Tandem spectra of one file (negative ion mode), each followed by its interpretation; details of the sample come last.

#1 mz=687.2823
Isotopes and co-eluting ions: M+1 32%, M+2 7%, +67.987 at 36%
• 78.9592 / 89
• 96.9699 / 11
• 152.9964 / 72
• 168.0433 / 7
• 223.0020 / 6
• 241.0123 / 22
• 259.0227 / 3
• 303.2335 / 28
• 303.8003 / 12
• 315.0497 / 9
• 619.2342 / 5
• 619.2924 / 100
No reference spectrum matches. Formula candidates: C32H48O14P- 0.70. Top candidate: [M-H]- of C32H49O14P. If C32H48O14P-: main product ions: 619.2342 C31H40O11P-, 315.0497 C9H16O10P-, 303.2335 C20H31O2-, 241.0123 C6H10O8P-, 223.0020 C6H8O7P-, 152.9964 C3H6O5P-, 96.9699 H2O4P-, 78.9592 O3P-. RT 9.4 min. CE 40.

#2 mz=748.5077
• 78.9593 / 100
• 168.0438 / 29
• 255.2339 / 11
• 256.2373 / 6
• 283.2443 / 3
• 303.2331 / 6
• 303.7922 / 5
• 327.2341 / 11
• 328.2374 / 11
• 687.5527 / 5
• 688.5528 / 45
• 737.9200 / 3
Likely formula C43H73O8P ([M-H]-, ion C43H72O8P-). What was isolated is the M+1 isotope of that ion. (p = 0.82) The spectrum may be mixed. RT 9.4 min. CE 40.

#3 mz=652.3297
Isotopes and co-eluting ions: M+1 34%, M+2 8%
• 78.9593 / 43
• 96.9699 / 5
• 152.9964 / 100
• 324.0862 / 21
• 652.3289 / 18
Likely formula C33H52NO10P ([M-H]-, ion C33H51NO10P-). (p = 0.99). RT 9.5 min. CE 40.
Peak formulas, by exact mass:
- 78.9593 O3P-
- 96.9699 H2O4P-
- 152.9964 C3H6O5P-
- 324.0862 C11H19NO8P-
- 652.3289 precursor
Ranked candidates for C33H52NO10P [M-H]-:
- 0.26 CCC=CCC=CCC=CCC=CCC=CCC=CCCC(=O)OCC(O)COP(=O)(O)OCC(NC(=O)CCCC)C(=O)O
- 0.04 CCC=CCC=CCC=CCC=CCC=CCC=CCCC(=O)NC(COP(=O)(O)OCC(O)COC(=O)CCCC)C(=O)O
- 0.70 something else

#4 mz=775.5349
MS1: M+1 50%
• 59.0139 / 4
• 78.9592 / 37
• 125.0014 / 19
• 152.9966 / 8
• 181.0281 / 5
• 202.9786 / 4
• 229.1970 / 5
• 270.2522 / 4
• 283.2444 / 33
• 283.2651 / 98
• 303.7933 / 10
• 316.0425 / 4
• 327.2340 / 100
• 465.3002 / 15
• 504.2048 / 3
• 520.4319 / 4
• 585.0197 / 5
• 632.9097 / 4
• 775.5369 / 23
[M-H]- of C45H77O8P; a weak lead is CCC=CCC=CCC=CCC=CCC=CCCCC(=O)OC(COC(=O)CCCCCCCCCC=CCCCCCCCC)COP(=O)(O)OCC or something close to it. (p = 0.53). RT 9.5 min. CE 40.
Peak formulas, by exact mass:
- 59.0139 C2H3O2-
- 78.9592 O3P-
- 125.0014 C2H6O4P-
- 152.9966 C3H6O5P-
- 181.0281 C5H10O5P-
- 229.1970 C17H25-
- 283.2444 C21H31-
- 283.2651 C18H35O2-
- 327.2340 C22H31O2-
- 775.5369 precursor
Ranked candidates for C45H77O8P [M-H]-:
- 0.30 CCC=CCC=CCC=CCC=CCC=CCC=CCCC(=O)OC(COC(=O)CCCCCCCCCCCCCCCCC)COP(=O)(O)OCC
- 0.07 CCC=CCC=CCC=CCC=CCC=CCCCC(=O)OC(COC(=O)CCCCCCCCCC=CCCCCCCCC)COP(=O)(O)OCC
- 0.05 CCC=CCC=CCC=CCC=CCC=CCC=CCCC(=O)OCC(COP(=O)(O)OCC)OC(=O)CCCCCCCCCCCCCCCCC (in silico)
- 0.58 something else

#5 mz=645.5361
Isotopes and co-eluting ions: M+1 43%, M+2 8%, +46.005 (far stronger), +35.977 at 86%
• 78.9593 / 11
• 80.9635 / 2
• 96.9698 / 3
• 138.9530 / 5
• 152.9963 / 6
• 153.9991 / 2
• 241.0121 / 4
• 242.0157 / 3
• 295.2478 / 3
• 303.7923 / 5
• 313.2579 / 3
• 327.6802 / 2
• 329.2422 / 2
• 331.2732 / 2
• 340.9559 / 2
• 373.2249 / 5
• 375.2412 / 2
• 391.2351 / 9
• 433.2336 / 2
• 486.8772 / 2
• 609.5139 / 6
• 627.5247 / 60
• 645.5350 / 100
Reads as inorganic or metal-containing ion. (p = 0.80). RT 9.5 min. CE 40.

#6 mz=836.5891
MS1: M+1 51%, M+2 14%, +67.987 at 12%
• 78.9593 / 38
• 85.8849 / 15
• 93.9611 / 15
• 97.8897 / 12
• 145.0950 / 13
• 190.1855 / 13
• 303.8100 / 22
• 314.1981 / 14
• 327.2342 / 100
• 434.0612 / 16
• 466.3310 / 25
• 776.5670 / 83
Probably PC O-38:6, C46H82NO7P, as [M+HCOO]-. (p = 0.88). RT 9.5 min. CE 40.
Peak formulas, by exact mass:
- 78.9593 O3P-
- 314.1981 C16H28NO5-
- 327.2342 C22H31O2-
- 466.3310 C23H49NO6P-

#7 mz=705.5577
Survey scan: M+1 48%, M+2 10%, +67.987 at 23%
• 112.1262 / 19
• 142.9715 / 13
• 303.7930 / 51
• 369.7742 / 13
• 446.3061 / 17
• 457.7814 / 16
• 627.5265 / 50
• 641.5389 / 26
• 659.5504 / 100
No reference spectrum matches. No confident formula. Losses from the precursor: CH2O2 to 659.5504, CH2O2 + H2O to 641.5389. RT 9.5 min. CE 40.

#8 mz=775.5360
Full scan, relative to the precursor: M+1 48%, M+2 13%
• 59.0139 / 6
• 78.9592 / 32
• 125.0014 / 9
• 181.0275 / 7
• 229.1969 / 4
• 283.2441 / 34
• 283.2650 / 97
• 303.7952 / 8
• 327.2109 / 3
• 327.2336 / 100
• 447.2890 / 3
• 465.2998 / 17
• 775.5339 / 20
[M-H]- of C45H77O8P; a weak lead is CCC=CCC=CCC=CCC=CCC=CCCCC(=O)OC(COC(=O)CCCCCCCCCC=CCCCCCCCC)COP(=O)(O)OCC or something close to it. (p = 0.53). RT 9.5 min. CE 40.
Peak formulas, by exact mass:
- 59.0139 C2H3O2-
- 78.9592 O3P-
- 125.0014 C2H6O4P-
- 181.0275 C5H10O5P-
- 229.1969 C17H25-
- 283.2441 C21H31-
- 283.2650 C18H35O2-
- 327.2336 C22H31O2-
- 775.5339 precursor
Ranked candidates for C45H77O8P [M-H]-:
- 0.30 CCC=CCC=CCC=CCC=CCC=CCC=CCCC(=O)OC(COC(=O)CCCCCCCCCCCCCCCCC)COP(=O)(O)OCC
- 0.07 CCC=CCC=CCC=CCC=CCC=CCCCC(=O)OC(COC(=O)CCCCCCCCCC=CCCCCCCCC)COP(=O)(O)OCC
- 0.05 CCC=CCC=CCC=CCC=CCC=CCC=CCCC(=O)OCC(COP(=O)(O)OCC)OC(=O)CCCCCCCCCCCCCCCCC (in silico)
- 0.58 something else

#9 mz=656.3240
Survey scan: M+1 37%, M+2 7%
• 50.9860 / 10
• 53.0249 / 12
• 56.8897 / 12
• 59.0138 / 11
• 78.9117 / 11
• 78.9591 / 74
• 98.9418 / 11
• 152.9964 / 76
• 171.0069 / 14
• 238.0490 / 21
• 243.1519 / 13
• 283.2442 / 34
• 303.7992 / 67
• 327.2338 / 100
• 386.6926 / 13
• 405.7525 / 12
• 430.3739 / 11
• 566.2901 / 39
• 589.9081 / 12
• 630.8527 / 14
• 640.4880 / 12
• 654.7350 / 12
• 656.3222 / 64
Ion formula probably C32H51NO11P-. This scan alone may not settle the call. (p = 0.76). RT 9.6 min. CE 40.
Peak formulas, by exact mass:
- 59.0138 C2H3O2-
- 78.9591 O3P-
- 152.9964 C3H6O5P-
- 171.0069 C3H8O6P-
- 238.0490 C7H13NO6P-
- 283.2442 C21H31-
- 327.2338 C22H31O2-
- 566.2901 C29H45NO8P-
- 656.3222 precursor

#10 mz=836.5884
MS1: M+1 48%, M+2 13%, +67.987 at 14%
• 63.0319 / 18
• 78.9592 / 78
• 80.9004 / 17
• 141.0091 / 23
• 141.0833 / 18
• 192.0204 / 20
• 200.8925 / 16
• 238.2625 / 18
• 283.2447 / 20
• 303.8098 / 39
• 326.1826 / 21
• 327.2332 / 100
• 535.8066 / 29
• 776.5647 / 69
Tentatively the lipid PC O-38:6 (C46H82NO7P, [M+HCOO]-). This scan alone may not settle the call. (p = 0.64). RT 9.6 min. CE 40.
Peak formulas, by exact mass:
- 78.9592 O3P-
- 283.2447 C21H31-
- 327.2332 C22H31O2-
- 776.5647 C45H79NO7P-

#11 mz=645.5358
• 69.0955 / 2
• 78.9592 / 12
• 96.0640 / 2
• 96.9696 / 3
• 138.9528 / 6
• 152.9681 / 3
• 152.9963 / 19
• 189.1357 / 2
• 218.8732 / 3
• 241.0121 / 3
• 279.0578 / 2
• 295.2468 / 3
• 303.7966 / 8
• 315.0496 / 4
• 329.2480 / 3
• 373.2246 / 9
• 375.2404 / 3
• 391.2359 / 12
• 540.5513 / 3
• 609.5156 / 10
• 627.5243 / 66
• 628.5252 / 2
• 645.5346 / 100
Reads as inorganic or metal-containing ion. (p = 0.80) The spectrum may be mixed. RT 9.6 min. CE 40.

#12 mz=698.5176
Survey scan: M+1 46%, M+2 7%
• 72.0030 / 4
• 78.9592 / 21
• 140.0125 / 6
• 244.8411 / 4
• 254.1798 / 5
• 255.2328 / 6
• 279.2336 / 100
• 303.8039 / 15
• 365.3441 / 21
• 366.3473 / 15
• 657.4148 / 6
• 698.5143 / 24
Likely formula C39H74NO7P ([M-H]-, ion C39H73NO7P-). (p = 0.73). RT 9.6 min. CE 40.
Peak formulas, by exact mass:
- 78.9592 O3P-
- 140.0125 C2H7NO4P-
- 255.2328 C16H31O2-
- 279.2336 C18H31O2-
- 365.3441 C24H45O2-
- 698.5143 precursor

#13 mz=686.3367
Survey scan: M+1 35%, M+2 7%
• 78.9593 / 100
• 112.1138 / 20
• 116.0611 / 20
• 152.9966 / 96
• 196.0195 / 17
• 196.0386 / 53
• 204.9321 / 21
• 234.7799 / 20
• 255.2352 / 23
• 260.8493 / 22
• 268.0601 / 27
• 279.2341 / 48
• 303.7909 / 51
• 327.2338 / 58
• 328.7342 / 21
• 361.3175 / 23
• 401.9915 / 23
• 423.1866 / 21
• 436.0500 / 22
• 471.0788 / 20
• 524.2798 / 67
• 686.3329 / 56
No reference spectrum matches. No confident formula. Losses from the precursor: C6H10O5 to 524.2798. RT 9.6 min. CE 40.

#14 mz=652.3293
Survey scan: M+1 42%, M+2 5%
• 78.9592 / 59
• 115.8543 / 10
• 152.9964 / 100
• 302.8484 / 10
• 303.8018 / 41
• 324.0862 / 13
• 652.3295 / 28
Likely formula C33H52NO10P ([M-H]-, ion C33H51NO10P-). (p = 0.96). RT 9.6 min. CE 40.
Peak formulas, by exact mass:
- 78.9592 O3P-
- 152.9964 C3H6O5P-
- 324.0862 C11H19NO8P-
- 652.3295 precursor
Ranked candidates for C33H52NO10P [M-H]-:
- 0.26 CCC=CCC=CCC=CCC=CCC=CCC=CCCC(=O)OCC(O)COP(=O)(O)OCC(NC(=O)CCCC)C(=O)O
- 0.04 CCC=CCC=CCC=CCC=CCC=CCC=CCCC(=O)NC(COP(=O)(O)OCC(O)COC(=O)CCCC)C(=O)O
- 0.70 something else

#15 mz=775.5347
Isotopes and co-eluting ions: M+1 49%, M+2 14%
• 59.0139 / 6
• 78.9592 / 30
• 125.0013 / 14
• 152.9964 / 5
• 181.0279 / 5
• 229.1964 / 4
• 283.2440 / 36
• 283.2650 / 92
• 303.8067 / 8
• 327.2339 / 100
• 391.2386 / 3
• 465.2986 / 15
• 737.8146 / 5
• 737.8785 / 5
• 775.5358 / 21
[M-H]- of C45H77O8P; a weak lead is CCC=CCC=CCC=CCC=CCC=CCCCC(=O)OC(COC(=O)CCCCCCCCCC=CCCCCCCCC)COP(=O)(O)OCC or something close to it. (p = 0.53). RT 9.6 min. CE 40.
Peak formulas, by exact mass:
- 59.0139 C2H3O2-
- 78.9592 O3P-
- 125.0013 C2H6O4P-
- 152.9964 C3H6O5P-
- 181.0279 C5H10O5P-
- 229.1964 C17H25-
- 283.2440 C21H31-
- 283.2650 C18H35O2-
- 327.2339 C22H31O2-
- 465.2986 C23H46O7P-
- 775.5358 precursor
Ranked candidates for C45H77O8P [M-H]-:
- 0.30 CCC=CCC=CCC=CCC=CCC=CCC=CCCC(=O)OC(COC(=O)CCCCCCCCCCCCCCCCC)COP(=O)(O)OCC
- 0.07 CCC=CCC=CCC=CCC=CCC=CCCCC(=O)OC(COC(=O)CCCCCCCCCC=CCCCCCCCC)COP(=O)(O)OCC
- 0.05 CCC=CCC=CCC=CCC=CCC=CCC=CCCC(=O)OCC(COP(=O)(O)OCC)OC(=O)CCCCCCCCCCCCCCCCC (in silico)
- 0.58 something else

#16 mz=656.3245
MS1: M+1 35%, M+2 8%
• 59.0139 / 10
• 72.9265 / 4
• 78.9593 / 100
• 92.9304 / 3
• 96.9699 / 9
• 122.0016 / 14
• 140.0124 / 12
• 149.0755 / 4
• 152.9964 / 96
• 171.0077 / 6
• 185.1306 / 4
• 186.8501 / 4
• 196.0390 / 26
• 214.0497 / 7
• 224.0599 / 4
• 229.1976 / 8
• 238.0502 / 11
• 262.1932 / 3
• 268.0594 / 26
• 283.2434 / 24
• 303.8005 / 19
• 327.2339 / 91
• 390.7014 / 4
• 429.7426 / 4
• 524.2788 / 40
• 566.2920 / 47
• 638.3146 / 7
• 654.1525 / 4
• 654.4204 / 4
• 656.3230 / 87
Ion formula probably C32H51NO11P-. (p = 0.77). RT 9.6 min. CE 40.
Peak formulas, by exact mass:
- 59.0139 C2H3O2-
- 78.9593 O3P-
- 96.9699 H2O4P-
- 122.0016 C2H5NO3P-
- 140.0124 C2H7NO4P-
- 152.9964 C3H6O5P-
- 171.0077 C3H8O6P-
- 196.0390 C5H11NO5P-
- 214.0497 C5H13NO6P-
- 229.1976 C17H25-
- 238.0502 C7H13NO6P-
- 268.0594 C8H15NO7P-
- 283.2434 C21H31-
- 327.2339 C22H31O2-
- 524.2788 C27H43NO7P-
- 566.2920 C29H45NO8P-
- 656.3230 precursor

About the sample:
Species: Homo sapiens
Mass spectrometer: Thermo Q Exactive HF-X Orbitrap
Material: monocytes (cultured cells)
Treatment: untreated control
Method: reversed phase C18, negative mode
Sample metadata: chromatography: Reversed phase; ACQUITY UPLC BEH C18 (100 x 2.1mm,1.7um); sample source: Cultured cells
Title: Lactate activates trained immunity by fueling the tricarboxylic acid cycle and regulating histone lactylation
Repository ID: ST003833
